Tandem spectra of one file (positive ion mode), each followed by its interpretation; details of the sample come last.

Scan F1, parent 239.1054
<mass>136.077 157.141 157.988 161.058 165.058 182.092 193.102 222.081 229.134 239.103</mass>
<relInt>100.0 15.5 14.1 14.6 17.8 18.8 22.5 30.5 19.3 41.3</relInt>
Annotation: Tentative composition C11H15N2O4+. This scan alone may not settle the call. It comes off at 51 s.

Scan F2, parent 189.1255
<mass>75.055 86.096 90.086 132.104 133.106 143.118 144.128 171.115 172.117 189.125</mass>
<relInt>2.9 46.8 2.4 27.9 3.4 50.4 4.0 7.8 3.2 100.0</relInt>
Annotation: Likely Gly-Leu, CC(C)CC(NC(=O)CN)C(=O)O or a close isomer (C8H16N2O3, [M+H]+). Confidence 0.79. It comes off at 53 s.
Candidates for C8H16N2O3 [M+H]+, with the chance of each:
- 0.79 Gly-Leu, CC(C)CC(NC(=O)CN)C(=O)O
- 0.04 Gly-Ile, CCC(C)C(NC(=O)CN)C(=O)O
- 0.17 none of these
Assigned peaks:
- 75.055: C2H7N2O+
- 86.096: C5H12N+
- 132.104: C6H14NO2+
- 143.118: C7H15N2O+
- 171.115: C8H15N2O2+
- 189.125: C8H17N2O3+ precursor

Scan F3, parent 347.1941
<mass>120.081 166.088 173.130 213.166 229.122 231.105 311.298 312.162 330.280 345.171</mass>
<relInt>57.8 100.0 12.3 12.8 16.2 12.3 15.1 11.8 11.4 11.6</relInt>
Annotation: Tentative composition C14H27N4O6+. This scan alone may not settle the call. Confidence 0.75. It comes off at 54 s.
Candidates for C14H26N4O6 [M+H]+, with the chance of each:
- 0.05 Ser-Ile-Gln, CCC(C)C(NC(=O)C(N)CO)C(=O)NC(CCC(N)=O)C(=O)O
- 0.04 Leu-Ser-Gln, CC(C)CC(N)C(=O)NC(CO)C(=O)NC(CCC(N)=O)C(=O)O
- 0.04 Ser-Leu-Gln, CC(C)CC(NC(=O)C(N)CO)C(=O)NC(CCC(N)=O)C(=O)O
- 0.03 CC(C)CC(NC(=O)C(N)CO)C(=O)NC(CCC(=O)O)C(N)=O (in silico)
- 0.84 none of these
Assigned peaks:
- 120.081: C8H10N+
- 166.088: C9H12NO2+
- 173.130: C8H17N2O2+

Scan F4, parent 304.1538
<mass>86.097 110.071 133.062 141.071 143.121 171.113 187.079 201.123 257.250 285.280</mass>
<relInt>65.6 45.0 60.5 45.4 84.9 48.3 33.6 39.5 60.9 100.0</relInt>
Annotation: Tentative composition C12H22N3O6+. This scan alone may not settle the call. Confidence 0.56. It comes off at 54 s.
Candidates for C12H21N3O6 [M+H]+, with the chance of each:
- 0.11 Glu-Gly-Val, CC(C)C(NC(=O)CNC(=O)C(N)CCC(=O)O)C(=O)O
- 0.89 none of these
Assigned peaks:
- 86.097: C5H12N+
- 110.071: C5H8N3+
- 133.062: C4H9N2O3+
- 141.071: C11H9+
- 171.113: C8H15N2O2+
- 201.123: C9H17N2O3+

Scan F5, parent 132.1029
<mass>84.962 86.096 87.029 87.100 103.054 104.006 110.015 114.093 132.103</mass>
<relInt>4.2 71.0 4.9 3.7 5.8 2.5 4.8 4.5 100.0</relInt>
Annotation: [M+H]+ of C6H13NO2; a weak lead is Leucine, CC(C)CC(N)C(=O)O or something close to it. Confidence 0.59. It comes off at 55 s.
Candidates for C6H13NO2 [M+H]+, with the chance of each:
- 0.29 Leucine, CC(C)CC(N)C(=O)O
- 0.05 Isoleucine, CCC(C)C(N)C(=O)O
- 0.66 none of these
Assigned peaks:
- 86.096: C5H12N+
- 114.093: C6H12NO+
- 132.103: C6H14NO2+ precursor

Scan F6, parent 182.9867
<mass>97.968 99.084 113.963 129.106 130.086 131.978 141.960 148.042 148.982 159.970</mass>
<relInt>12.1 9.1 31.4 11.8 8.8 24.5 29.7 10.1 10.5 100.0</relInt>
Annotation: Reads as inorganic or metal-containing ion. Confidence 0.80. It comes off at 56 s.

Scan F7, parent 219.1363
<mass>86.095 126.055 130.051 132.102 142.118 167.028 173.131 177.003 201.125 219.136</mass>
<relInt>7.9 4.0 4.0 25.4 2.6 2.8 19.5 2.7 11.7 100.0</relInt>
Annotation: [M+H]+ of C9H18N2O4; a weak lead is Serylleucine, CC(C)CC(NC(=O)C(N)CO)C(=O)O or something close to it. Confidence 0.56. It comes off at 57 s.
Candidates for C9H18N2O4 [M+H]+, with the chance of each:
- 0.23 Serylleucine, CC(C)CC(NC(=O)C(N)CO)C(=O)O
- 0.04 CC(C)CC(NC(=O)C(O)CN)C(=O)O
- 0.73 none of these
Assigned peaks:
- 126.055: C6H8NO2+
- 130.051: C5H8NO3+
- 132.102: C6H14NO2+
- 173.131: C8H17N2O2+
- 201.125: C9H17N2O3+
- 219.136: C9H19N2O4+ precursor

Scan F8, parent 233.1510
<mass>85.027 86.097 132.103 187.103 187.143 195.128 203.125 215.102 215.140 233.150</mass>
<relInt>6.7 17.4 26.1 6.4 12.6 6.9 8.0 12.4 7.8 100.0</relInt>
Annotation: Tentative composition C10H21N2O4+. It comes off at 57 s.

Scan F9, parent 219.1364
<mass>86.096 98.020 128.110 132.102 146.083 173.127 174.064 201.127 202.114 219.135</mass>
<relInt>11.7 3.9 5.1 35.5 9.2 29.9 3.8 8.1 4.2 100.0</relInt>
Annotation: [M+H]+ of C9H18N2O4; a weak lead is Serylleucine, CC(C)CC(NC(=O)C(N)CO)C(=O)O or something close to it. This scan alone may not settle the call. Confidence 0.69. It comes off at 58 s.
Candidates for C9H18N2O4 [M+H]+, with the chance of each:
- 0.32 Serylleucine, CC(C)CC(NC(=O)C(N)CO)C(=O)O
- 0.07 CC(C)CC(NC(=O)C(O)CN)C(=O)O
- 0.03 Ser-Ile, CCC(C)C(NC(=O)C(N)CO)C(=O)O
- 0.58 none of these
Assigned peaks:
- 86.096: C5H12N+
- 132.102: C6H14NO2+
- 146.083: C6H12NO3+
- 173.127: C8H17N2O2+
- 219.135: C9H19N2O4+ precursor

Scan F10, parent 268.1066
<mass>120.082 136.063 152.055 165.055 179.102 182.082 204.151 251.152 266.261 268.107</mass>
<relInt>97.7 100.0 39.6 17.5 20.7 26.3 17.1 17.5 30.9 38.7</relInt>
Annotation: C10H14N5O4+; most likely C10H13N5O4 as [M+H]+. No structure assigned. This scan alone may not settle the call. Confidence 0.76. It comes off at 58 s.
Candidates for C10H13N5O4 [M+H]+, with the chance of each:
- 0.08 2'-Deoxyguanosine, N=c1nc(O)c2ncn(C3CC(O)C(CO)O3)c2[nH]1
- 0.06 Oxetanocin G, N=c1nc(O)c2ncn(C3OC(CO)C3CO)c2[nH]1
- 0.86 none of these
Assigned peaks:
- 120.082: C8H10N+
- 136.063: C5H6N5+
- 268.107: C10H14N5O4+ precursor

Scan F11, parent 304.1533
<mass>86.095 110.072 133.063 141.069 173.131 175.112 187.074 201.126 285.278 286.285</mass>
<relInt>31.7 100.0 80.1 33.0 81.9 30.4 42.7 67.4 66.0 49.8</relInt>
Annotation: Tentative composition C12H22N3O6+. This scan alone may not settle the call. Confidence 0.63. It comes off at 58 s.
Candidates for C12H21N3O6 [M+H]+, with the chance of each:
- 0.11 Glu-Gly-Val, CC(C)C(NC(=O)CNC(=O)C(N)CCC(=O)O)C(=O)O
- 0.89 none of these
Assigned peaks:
- 110.072: C5H8N3+
- 133.063: C4H9N2O3+
- 141.069: C11H9+
- 173.131: C8H17N2O2+
- 201.126: C9H17N2O3+

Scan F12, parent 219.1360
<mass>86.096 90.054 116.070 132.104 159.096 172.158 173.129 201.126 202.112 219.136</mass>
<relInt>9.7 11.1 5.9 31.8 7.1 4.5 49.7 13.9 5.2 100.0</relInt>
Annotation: Likely Serylleucine, CC(C)CC(NC(=O)C(N)CO)C(=O)O or a close isomer (C9H18N2O4, [M+H]+). Confidence 0.74. It comes off at 59 s.
Candidates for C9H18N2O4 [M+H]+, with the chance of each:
- 0.45 Serylleucine, CC(C)CC(NC(=O)C(N)CO)C(=O)O
- 0.09 CC(C)CC(NC(=O)C(O)CN)C(=O)O
- 0.04 Ser-Ile, CCC(C)C(NC(=O)C(N)CO)C(=O)O
- 0.42 none of these
Assigned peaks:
- 86.096: C5H12N+
- 90.054: C3H8NO2+
- 116.070: C5H10NO2+
- 173.129: C8H17N2O2+
- 201.126: C9H17N2O3+
- 219.136: C9H19N2O4+ precursor

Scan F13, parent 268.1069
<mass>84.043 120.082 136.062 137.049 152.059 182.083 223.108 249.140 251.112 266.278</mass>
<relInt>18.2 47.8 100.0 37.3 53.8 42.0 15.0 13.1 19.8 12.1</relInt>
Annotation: C10H14N5O4+; most likely C10H13N5O4 as [M+H]+. No structure assigned. This scan alone may not settle the call. Confidence 0.71. It comes off at 59 s.
Assigned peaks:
- 120.082: C8H10N+
- 136.062: C5H6N5+

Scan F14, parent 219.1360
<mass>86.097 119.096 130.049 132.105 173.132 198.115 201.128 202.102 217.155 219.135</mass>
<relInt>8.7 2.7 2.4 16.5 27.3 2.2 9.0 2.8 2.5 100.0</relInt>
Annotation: Tentative composition C9H19N2O4+. It comes off at 60 s.

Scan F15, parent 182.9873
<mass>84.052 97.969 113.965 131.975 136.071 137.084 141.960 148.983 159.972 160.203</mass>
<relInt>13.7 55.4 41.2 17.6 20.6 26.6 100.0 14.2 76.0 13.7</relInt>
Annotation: Reads as inorganic or metal-containing ion. Confidence 0.80. It comes off at 62 s.

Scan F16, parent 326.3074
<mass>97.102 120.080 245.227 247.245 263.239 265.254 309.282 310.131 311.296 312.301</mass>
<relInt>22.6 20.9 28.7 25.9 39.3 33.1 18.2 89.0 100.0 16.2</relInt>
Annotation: Tentative composition C20H40NO2+. Confidence 0.79. It comes off at 62 s.
Assigned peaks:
- 97.102: C7H13+
- 245.227: C18H29+
- 247.245: C18H31+
- 263.239: C18H31O+
- 265.254: C18H33O+
- 309.282: C20H37O2+

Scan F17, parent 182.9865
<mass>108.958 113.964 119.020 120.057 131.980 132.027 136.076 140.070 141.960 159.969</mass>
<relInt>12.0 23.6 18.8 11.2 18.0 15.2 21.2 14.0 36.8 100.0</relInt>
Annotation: Reads as inorganic or metal-containing ion. This scan alone may not settle the call. Confidence 0.78. It comes off at 63 s.

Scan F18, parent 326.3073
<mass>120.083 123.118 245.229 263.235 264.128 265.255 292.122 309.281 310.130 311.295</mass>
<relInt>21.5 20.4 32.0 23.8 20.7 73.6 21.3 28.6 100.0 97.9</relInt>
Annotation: Tentative composition C20H40NO2+. It comes off at 63 s.

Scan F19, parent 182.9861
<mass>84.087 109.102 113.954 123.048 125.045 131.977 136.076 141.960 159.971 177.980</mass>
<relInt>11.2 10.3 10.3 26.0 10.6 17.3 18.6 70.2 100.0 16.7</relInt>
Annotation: Reads as inorganic or metal-containing ion. Confidence 0.80. It comes off at 64 s.

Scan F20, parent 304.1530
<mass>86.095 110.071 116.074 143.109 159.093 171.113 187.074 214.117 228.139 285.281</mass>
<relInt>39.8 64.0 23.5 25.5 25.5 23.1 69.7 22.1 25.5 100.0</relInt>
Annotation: Tentative composition C12H22N3O6+. This scan alone may not settle the call. Confidence 0.73. It comes off at 65 s.
Candidates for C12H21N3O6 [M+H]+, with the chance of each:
- 0.13 Glu-Gly-Val, CC(C)C(NC(=O)CNC(=O)C(N)CCC(=O)O)C(=O)O
- 0.87 none of these
Assigned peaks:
- 86.095: C5H12N+
- 110.071: C5H8N3+
- 143.109: C8H15O2+
- 159.093: C10H11N2+
- 171.113: C8H15N2O2+
- 214.117: C9H16N3O3+

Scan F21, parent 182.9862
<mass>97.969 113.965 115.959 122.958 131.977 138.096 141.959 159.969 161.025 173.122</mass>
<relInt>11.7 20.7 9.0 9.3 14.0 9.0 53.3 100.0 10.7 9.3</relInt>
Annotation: Reads as inorganic or metal-containing ion. Confidence 0.80. It comes off at 65 s.

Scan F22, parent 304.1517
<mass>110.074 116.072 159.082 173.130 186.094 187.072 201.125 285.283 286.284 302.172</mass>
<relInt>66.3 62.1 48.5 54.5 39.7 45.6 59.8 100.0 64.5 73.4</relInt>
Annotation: Tentative composition C12H22N3O6+. This scan alone may not settle the call. It comes off at 66 s.

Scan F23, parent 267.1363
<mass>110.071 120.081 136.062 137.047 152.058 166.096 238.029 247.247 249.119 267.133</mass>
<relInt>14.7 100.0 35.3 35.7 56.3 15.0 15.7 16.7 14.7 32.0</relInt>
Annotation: Tentative composition C13H19N2O4+. This scan alone may not settle the call. Confidence 0.65. It comes off at 67 s.
Assigned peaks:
- 120.081: C8H10N+
- 136.062: C4H10NO4+
- 267.133: C13H19N2O4+ precursor

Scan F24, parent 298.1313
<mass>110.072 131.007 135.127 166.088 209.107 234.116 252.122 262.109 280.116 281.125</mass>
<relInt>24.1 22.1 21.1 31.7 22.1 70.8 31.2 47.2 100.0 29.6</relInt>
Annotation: Tentative composition C14H20NO6+. This scan alone may not settle the call. It comes off at 67 s.

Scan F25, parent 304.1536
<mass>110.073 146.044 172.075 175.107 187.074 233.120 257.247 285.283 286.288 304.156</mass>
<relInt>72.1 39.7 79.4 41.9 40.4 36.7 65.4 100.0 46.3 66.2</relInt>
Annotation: Tentative composition C12H22N3O6+. This scan alone may not settle the call. It comes off at 67 s.

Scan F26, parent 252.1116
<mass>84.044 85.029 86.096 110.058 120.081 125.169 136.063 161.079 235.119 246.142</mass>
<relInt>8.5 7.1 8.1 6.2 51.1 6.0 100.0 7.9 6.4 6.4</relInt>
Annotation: Tentative composition C10H14N5O3+. This scan alone may not settle the call. Confidence 0.74. It comes off at 68 s.
Candidates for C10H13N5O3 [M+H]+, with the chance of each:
- 0.12 cordycepin, Nc1ncnc2c1ncn2C1OC(CO)CC1O
- 0.06 5'-deoxyadenosine, CC1OC(n2cnc3c(N)ncnc32)C(O)C1O
- 0.82 none of these
Assigned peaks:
- 84.044: C4H6NO+
- 85.029: C4H5O2+
- 120.081: C8H10N+
- 136.063: C5H6N5+

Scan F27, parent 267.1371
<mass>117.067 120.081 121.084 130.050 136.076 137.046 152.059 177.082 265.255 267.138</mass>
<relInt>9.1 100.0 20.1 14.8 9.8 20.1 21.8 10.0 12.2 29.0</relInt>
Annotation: Tentative composition C13H19N2O4+. This scan alone may not settle the call. Confidence 0.63. It comes off at 68 s.
Assigned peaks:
- 117.067: C4H9N2O2+
- 120.081: C8H10N+
- 130.050: C5H8NO3+
- 136.076: C8H10NO+

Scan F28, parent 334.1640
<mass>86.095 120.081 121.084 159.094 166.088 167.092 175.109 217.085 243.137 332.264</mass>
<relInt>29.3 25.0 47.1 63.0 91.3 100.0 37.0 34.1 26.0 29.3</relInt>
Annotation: C13H24N3O7+; most likely C13H23N3O7 as [M+H]+. No structure assigned. This scan alone may not settle the call. Confidence 0.84. It comes off at 68 s.
Assigned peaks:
- 86.095: C5H12N+
- 120.081: C8H10N+
- 159.094: C10H11N2+
- 166.088: C9H12NO2+
- 167.092: C6H15O5+
- 175.109: C7H15N2O3+
- 217.085: C8H13N2O5+
- 243.137: C11H19N2O4+

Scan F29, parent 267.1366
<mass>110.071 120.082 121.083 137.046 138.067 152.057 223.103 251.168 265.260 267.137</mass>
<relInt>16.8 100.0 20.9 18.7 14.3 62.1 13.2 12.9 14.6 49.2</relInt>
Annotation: Tentative composition C13H19N2O4+. This scan alone may not settle the call. Confidence 0.72. It comes off at 69 s.
Assigned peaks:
- 120.082: C8H10N+
- 267.137: C13H19N2O4+ precursor

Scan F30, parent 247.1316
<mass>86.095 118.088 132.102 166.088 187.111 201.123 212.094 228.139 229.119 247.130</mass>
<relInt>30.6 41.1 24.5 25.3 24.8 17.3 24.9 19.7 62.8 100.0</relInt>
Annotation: Tentative composition C10H19N2O5+. Likely class: Carboxylic acids and derivatives. Confidence 0.64. It comes off at 70 s.
Candidates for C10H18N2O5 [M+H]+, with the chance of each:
- 0.39 Asp-Ile, CCC(C)C(NC(=O)C(N)CC(=O)O)C(=O)O
- 0.15 aspartylleucine, CC(C)CC(NC(=O)C(N)CC(=O)O)C(=O)O
- 0.46 none of these
Assigned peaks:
- 86.095: C5H12N+
- 118.088: C5H12NO2+
- 132.102: C6H14NO2+
- 166.088: C9H12NO2+
- 187.111: C8H15N2O3+
- 201.123: C9H17N2O3+
- 212.094: C10H14NO4+
- 229.119: C10H17N2O4+
- 247.130: C10H19N2O5+ precursor

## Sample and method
Organism: Mus musculus
Mass spectrometer: maXis
Preparation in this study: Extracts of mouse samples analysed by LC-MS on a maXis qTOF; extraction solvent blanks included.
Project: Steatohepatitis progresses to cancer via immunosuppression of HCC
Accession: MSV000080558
